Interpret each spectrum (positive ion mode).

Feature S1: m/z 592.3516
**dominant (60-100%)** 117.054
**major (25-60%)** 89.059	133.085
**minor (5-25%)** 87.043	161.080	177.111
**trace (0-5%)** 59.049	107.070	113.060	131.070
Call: [M+NH4]+ of C25H50O14, probably COC(=O)COCCOCCOCCOCCOCCOCCOCCOCCOCCOCCOCCO. Likely class: Carboxylic acids and derivatives. RT 4.6 min.
Ranked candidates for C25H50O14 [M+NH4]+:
  74% COC(=O)COCCOCCOCCOCCOCCOCCOCCOCCOCCOCCOCCO
  26% not listed
Peak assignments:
  59.049: C3H7O+
  87.043: C4H7O2+
  89.059: C4H9O2+ from *CCOCCO
  117.054: C5H9O3+
  133.085: C6H13O3+ from *CCOCCOCCO
  161.080: C7H13O4+
  177.111: C8H17O4+ from *CCOCCOCCOCCO

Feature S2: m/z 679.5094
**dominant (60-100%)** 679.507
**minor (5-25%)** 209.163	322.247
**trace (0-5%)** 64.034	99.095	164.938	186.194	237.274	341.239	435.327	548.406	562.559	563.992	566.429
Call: Ion formula probably C36H67N6O6+. A better scan would help confirm this. RT 4.6 min.
Peak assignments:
  186.194: C10H24N3+
  209.163: C12H21N2O+
  322.247: C18H32N3O2+
  341.239: C16H31N5O3+•
  548.406: C34H52N4O2+•
  566.429: C35H56N3O3+
  679.507: precursor

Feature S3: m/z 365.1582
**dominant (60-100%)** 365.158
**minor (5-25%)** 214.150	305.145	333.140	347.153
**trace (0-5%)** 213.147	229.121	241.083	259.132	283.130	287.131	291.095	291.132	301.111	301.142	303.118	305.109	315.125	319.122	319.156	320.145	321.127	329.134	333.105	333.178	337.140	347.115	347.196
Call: Likely metal adduct ion. RT 4.7 min.

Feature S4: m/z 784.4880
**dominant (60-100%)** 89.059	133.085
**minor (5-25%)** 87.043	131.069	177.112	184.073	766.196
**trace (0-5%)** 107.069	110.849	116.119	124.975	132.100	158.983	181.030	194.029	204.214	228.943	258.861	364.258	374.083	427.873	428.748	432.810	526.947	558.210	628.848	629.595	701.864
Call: [M+NH4]+ of C34H70O18; best candidate, uncertain: HO-PEG17-OH, OCCOCCOCCOCCOCCOCCOCCOCCOCCOCCOCCOCCOCCOCCOCCOCCOCCO. This ion alone may not settle the call. RT 4.7 min.
Peak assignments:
  87.043: C4H7O2+
  89.059: C4H9O2+
  131.069: C6H11O3+
  133.085: C6H13O3+

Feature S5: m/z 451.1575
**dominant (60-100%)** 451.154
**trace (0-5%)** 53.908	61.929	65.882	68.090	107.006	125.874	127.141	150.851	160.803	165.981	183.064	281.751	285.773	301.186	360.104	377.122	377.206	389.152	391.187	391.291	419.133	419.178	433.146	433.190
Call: Ion formula probably C22H27O10+. A better scan would help confirm this. RT 4.6 min.

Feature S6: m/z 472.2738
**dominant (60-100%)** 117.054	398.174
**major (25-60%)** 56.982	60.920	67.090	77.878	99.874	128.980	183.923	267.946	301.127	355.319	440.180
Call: Composition C20H42NO11+; not identified further. A better scan would help confirm this. RT 4.7 min.

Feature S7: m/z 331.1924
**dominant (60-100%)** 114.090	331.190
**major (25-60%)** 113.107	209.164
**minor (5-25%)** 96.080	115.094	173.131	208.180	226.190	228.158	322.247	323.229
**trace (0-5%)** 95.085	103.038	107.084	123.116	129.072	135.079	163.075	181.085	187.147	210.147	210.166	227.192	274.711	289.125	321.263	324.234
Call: Small ions: 173.131 C13H17+, 114.090 C6H12NO+, 113.107 C6H13N2+, 96.080 C6H10N+. No confident formula. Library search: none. RT 4.6 min.

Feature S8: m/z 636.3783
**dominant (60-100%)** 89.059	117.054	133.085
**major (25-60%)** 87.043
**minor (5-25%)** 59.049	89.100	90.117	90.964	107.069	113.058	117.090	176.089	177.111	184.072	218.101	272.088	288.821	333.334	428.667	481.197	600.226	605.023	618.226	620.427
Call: [M+NH4]+ of C27H54O15, probably COC(=O)COCCOCCOCCOCCOCCOCCOCCOCCOCCOCCOCCOCCO. Likely class: Carboxylic acids and derivatives. RT 4.8 min.
Ranked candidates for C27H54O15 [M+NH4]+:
  70% COC(=O)COCCOCCOCCOCCOCCOCCOCCOCCOCCOCCOCCOCCO
  6% O=C(O)CCOCCOCCOCCOCCOCCOCCOCCOCCOCCOCCOCCOCCO
  24% not listed
Peak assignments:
  59.049: C3H7O+
  87.043: C4H7O2+
  89.059: C4H9O2+ from *CCOCCO
  107.069: C4H11O3+
  113.058: C6H9O2+
  117.054: C5H9O3+
  117.090: C6H13O2+
  133.085: C6H13O3+ from *CCOCCOCCO
  177.111: C8H17O4+ from *CCOCCOCCOCCO
  184.072: C9H12O4+•
  218.101: C9H16NO5+

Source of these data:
Source given for the study: environmental samples
Instrument: LTQ Orbitrap Elite
Material: seawater or river water, PPL solid-phase extract
Study: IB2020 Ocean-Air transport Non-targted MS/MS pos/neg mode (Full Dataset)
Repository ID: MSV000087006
